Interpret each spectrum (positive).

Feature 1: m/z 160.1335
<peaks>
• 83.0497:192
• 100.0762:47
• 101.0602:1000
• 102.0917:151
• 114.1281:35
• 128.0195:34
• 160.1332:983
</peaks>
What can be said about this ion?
Ion C8H18NO2+, likely [M]+ of C8H18NO2; structure open. Retention time: 20 s.
Peak assignments: 83.0497: C5H7O+ (loss of C3H11NO); 100.0762: C5H10NO+ (loss of C3H8O); 101.0602: C5H9O2+ (loss of C3H9N); 102.0917: C5H12NO+ (loss of C3H6O); 160.1332: C8H18NO2+ (precursor)
Ranked candidates for C8H18NO2 [M]+: (2-hydroxy-4-oxopentyl)-trimethylazanium, CC(=O)CC(O)C[N+](C)(C)C 46%; other 54%

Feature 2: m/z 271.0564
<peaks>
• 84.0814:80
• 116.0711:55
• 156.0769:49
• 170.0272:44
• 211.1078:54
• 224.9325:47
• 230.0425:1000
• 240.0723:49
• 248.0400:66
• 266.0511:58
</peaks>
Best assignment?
Ranked ion formulas (unconfirmed): C10H11N2O7+ (41% of fragment height). Retention time: 20 s.

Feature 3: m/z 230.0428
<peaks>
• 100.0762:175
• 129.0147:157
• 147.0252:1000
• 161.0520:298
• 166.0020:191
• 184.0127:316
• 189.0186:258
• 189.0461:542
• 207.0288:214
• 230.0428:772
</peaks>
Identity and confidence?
Not annotated. Retention time: 20 s.

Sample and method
Sample origin: Mus musculus
Instrument: Q Exactive
Preparation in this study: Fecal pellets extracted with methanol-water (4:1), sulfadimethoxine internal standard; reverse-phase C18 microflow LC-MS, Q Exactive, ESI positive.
Sample metadata: treatment: iron-supplemented diet (0.6% Fe); time: day 19; health: healthy; diet phase: returned to normal diet; method: C18 reverse phase, ESI positive, Q Exactive, microflow; material: feces; extract: methanol-water (4:1)
Dataset: 09182020 Mouse diet study microflow
Accession: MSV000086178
